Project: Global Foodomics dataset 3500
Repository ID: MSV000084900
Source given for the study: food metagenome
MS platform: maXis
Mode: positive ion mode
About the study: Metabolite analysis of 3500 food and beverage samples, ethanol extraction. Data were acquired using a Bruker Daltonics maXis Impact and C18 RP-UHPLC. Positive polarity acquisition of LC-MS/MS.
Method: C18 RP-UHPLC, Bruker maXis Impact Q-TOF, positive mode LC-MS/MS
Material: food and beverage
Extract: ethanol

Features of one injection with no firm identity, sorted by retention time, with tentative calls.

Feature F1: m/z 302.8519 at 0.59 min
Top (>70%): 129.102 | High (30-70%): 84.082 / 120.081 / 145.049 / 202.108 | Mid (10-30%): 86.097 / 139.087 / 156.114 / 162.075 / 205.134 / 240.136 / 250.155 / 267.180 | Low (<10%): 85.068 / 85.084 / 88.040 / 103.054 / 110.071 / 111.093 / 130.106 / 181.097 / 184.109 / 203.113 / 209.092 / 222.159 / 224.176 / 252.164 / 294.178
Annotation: By mass alone: 88.040 C3H6NO2+, 86.097 C5H12N+. No confident formula. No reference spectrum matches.

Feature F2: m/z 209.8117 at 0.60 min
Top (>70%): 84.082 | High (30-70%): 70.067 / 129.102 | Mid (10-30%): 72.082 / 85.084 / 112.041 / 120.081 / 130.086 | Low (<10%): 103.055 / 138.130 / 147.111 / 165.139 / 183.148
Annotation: No confident formula. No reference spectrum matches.

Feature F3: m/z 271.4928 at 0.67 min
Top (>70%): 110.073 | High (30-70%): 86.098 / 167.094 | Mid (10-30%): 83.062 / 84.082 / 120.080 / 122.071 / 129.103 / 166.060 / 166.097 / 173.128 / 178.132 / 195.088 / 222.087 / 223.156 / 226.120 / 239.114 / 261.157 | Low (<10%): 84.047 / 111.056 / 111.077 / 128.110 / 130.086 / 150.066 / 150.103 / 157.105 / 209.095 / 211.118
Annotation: No confident formula. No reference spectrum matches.

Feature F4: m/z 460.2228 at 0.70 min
Top (>70%): 129.103 [C6H13N2O+] | High (30-70%): 240.134 / 311.172 [C14H23N4O4+] | Mid (10-30%): 150.059 [C5H12NO2S+] / 222.122 / 228.135 [C10H18N3O3+] / 293.160 / 460.222 [precursor] | Low (<10%): 84.083 / 110.075 / 130.104 / 133.032 / 139.089 / 155.114 / 165.101 / 182.125 / 200.140 / 221.097 / 241.137 / 283.176 [C13H23N4O3+] / 284.186 / 294.162 / 301.114 / 312.175 / 329.181 / 349.193 / 359.172 / 366.214
Annotation: C19H34N5O6S+; most likely C19H33N5O6S as [M+H]+. No structure assigned. Confidence 0.89.
Possible structures for C19H33N5O6S [M+H]+ (probability): CSCCC(NC(=O)C(C)NC(=O)C(CCCCN)NC(=O)C1CCC(=O)N1)C(=O)O (in silico) 0.15; not listed 0.85

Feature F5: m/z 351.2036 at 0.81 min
Top (>70%): 84.082 / 129.103 [C6H13N2O+] | High (30-70%): 120.081 [C8H10N+] / 130.087 [C6H12NO2+] / 147.114 [C6H15N2O2+] / 204.133 / 244.165 | Mid (10-30%): 183.149 [C10H19N2O+] / 185.127 / 205.100 / 240.132 | Low (<10%): 70.067 / 84.046 [C4H6NO+] / 104.054 / 110.074 / 112.076 [C6H10NO+] / 121.084 / 148.114 / 157.095 / 167.118 [C9H15N2O+] / 177.103 [C10H13N2O+] / 186.127 / 187.089 / 213.087 [C9H13N2O4+] / 226.156 [C11H20N3O2+] / 228.172 [C11H22N3O2+] / 245.164 / 351.205 [precursor]
Annotation: Likely phenylalanylglycyllysine, NCCCCC(NC(=O)CNC(=O)C(N)Cc1ccccc1)C(=O)O or a close isomer (C17H26N4O4, [M+H]+). Likely class: Polypeptides. Confidence 0.71.
Possible structures for C17H26N4O4 [M+H]+ (probability): phenylalanylglycyllysine, NCCCCC(NC(=O)CNC(=O)C(N)Cc1ccccc1)C(=O)O 0.71; not listed 0.29

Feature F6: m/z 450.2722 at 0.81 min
Top (>70%): 120.082 [C8H10N+] / 204.134 | High (30-70%): 129.104 / 147.114 [C6H15N2O2+] / 219.148 / 351.204 [C17H27N4O4+] / 450.271 [precursor] | Mid (10-30%): 130.086 [C6H12NO2+] / 186.124 [C8H16N3O2+] / 205.139 / 247.147 / 352.205 | Low (<10%): 72.082 [C4H10N+] / 84.083 / 101.107 / 121.082 / 141.104 / 142.109 / 177.106 / 187.104 / 188.107 [C12H14NO+] / 204.094 / 205.094 [C6H13N4O4+] / 220.151 / 304.165 / 415.225
Annotation: C22H36N5O5+; most likely C22H35N5O5 as [M+H]+. No structure assigned. Likely class: Polypeptides. Confidence 1.00.
Possible structures for C22H35N5O5 [M+H]+ (probability): CC(C)C(N)C(=O)NC(Cc1ccccc1)C(=O)NCC(=O)NC(CCCCN)C(=O)O (in silico) 0.22; not listed 0.78

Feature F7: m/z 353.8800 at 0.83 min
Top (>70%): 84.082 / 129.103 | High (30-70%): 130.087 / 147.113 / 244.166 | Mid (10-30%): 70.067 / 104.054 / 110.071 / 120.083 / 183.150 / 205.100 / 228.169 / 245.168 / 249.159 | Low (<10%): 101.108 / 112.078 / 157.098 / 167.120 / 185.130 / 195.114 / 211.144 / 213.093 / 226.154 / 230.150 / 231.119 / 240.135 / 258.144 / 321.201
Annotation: By mass alone: 147.113 C6H15N2O2+, 130.087 C6H12NO2+, 129.103 C6H13N2O+, 101.108 C5H13N2+. No confident formula. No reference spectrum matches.

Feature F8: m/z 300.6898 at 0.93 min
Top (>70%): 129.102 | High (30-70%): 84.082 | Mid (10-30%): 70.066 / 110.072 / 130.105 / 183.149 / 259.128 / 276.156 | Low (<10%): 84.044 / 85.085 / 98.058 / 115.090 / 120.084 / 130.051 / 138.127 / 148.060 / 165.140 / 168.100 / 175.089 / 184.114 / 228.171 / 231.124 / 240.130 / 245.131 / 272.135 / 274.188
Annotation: No confident formula. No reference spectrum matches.

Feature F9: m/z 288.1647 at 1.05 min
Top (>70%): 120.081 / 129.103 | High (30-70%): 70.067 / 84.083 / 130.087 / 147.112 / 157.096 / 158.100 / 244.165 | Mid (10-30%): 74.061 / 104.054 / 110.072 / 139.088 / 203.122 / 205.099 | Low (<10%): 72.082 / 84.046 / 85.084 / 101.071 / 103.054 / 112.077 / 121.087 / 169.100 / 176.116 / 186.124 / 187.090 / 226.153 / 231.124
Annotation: By mass alone: 130.087 C6H12NO2+, 129.103 C6H13N2O+, 112.077 C6H10NO+, 101.071 C4H9N2O+, 74.061 C3H8NO+. No confident formula. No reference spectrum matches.

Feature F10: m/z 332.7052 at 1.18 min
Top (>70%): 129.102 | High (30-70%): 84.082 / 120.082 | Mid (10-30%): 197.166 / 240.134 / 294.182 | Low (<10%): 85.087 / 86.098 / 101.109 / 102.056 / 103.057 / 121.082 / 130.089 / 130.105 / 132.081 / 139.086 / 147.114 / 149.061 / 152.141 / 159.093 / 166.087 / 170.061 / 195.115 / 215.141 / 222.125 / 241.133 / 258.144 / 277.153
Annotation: By mass alone: 120.082 C8H10N+, 84.082 C5H10N+. Possible markers: 120.082 (phenylalanine immonium), 84.082 (lysine or pipecolate immonium). No confident formula. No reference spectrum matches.

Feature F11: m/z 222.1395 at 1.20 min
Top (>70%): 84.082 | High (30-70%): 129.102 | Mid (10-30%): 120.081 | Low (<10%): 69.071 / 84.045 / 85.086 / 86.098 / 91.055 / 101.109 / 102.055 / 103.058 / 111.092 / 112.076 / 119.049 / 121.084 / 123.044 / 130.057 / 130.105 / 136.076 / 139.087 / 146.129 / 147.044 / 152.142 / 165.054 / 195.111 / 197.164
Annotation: By mass alone: 146.129 C6H16N3O+. No confident formula. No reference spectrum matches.

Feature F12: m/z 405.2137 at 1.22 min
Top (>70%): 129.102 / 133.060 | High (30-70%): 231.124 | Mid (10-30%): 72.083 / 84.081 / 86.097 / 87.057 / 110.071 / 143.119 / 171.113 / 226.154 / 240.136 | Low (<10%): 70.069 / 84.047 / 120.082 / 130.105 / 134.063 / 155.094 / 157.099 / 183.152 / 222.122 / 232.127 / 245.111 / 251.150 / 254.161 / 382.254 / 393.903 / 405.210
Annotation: By mass alone: 143.119 C7H15N2O+, 110.071 C5H8N3+, 86.097 C5H12N+, 84.081 C5H10N+. Possible markers: 110.071 (histidine immonium), 86.097 (leucine or isoleucine immonium). No confident formula. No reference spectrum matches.

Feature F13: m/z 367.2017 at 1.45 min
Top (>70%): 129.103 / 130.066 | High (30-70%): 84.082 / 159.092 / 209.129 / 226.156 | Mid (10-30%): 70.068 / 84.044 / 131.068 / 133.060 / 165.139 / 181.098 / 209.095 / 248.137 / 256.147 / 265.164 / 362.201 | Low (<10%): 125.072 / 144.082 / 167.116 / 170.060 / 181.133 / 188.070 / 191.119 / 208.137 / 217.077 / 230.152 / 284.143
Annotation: Candidate ion formulas, none certain: C22H27N2O3+ (score 0.79, explains 64%). Top candidate: [M+H]+ of C22H26N2O3. If C22H27N2O3+: fragment formulas: 209.129 C11H17N2O2+, 191.119 C11H15N2O+, 181.098 C9H13N2O2+, 165.139 C10H17N2+, 159.092 C10H11N2+, 144.082 C10H10N+, 130.066 C9H8N+, 129.103 C6H13N2O+, 125.072 C6H9N2O+, 84.044 C4H6NO+. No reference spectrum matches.

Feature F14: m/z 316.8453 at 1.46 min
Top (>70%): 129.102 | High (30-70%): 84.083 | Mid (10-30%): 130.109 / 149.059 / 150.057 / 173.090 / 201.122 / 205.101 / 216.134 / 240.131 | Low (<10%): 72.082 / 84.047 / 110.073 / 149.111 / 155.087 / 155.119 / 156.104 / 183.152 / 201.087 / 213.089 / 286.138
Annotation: No confident formula. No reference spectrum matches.

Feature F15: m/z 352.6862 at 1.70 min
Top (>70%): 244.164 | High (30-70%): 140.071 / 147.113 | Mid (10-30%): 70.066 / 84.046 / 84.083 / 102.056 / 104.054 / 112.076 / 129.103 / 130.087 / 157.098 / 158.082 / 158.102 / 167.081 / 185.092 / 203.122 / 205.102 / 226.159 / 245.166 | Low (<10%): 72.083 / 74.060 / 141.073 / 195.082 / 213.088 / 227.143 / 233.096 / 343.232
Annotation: By mass alone: 147.113 C6H15N2O2+, 140.071 C7H10NO2+, 130.087 C6H12NO2+, 129.103 C6H13N2O+, 112.076 C6H10NO+, 74.060 C3H8NO+. No confident formula. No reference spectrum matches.

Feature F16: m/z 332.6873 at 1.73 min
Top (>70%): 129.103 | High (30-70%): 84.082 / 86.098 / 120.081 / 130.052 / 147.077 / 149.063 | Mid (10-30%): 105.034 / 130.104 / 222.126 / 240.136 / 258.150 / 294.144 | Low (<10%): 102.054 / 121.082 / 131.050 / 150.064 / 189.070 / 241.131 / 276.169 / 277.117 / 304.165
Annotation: By mass alone: 129.103 C6H13N2O+, 120.081 C8H10N+, 84.082 C5H10N+. Possible markers: 120.081 (phenylalanine immonium), 84.082 (lysine or pipecolate immonium). No confident formula. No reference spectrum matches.

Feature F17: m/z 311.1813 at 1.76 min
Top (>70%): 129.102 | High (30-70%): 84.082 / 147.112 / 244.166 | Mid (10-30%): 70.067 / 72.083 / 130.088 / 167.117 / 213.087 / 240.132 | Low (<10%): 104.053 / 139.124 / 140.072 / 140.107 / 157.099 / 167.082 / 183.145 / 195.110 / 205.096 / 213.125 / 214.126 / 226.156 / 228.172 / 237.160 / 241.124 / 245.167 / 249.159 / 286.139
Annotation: By mass alone: 167.082 C8H11N2O2+, 139.124 C8H15N2+, 84.082 C5H10N+. Possible markers: 84.082 (lysine or pipecolate immonium). No confident formula. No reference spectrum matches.

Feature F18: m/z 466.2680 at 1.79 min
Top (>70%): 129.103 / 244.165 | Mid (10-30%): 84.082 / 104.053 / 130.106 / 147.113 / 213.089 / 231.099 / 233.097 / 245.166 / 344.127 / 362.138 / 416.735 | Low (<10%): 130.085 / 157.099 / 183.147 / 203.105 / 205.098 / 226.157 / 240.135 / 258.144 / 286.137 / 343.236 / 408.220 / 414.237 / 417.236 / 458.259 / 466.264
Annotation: By mass alone: 147.113 C6H15N2O2+, 84.082 C5H10N+. Possible markers: 84.082 (lysine or pipecolate immonium). No confident formula. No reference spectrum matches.

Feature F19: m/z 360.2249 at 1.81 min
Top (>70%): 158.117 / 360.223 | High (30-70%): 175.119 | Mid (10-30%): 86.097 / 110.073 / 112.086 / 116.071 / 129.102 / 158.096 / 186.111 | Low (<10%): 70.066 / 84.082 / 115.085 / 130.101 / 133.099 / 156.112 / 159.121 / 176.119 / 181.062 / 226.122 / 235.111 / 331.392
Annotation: By mass alone: 116.071 C5H10NO2+, 86.097 C5H12N+, 84.082 C5H10N+, 70.066 C4H8N+. Possible markers: 86.097 (leucine or isoleucine immonium). No confident formula. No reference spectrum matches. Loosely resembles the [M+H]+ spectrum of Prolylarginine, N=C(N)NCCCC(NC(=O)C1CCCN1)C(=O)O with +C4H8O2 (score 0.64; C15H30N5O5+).
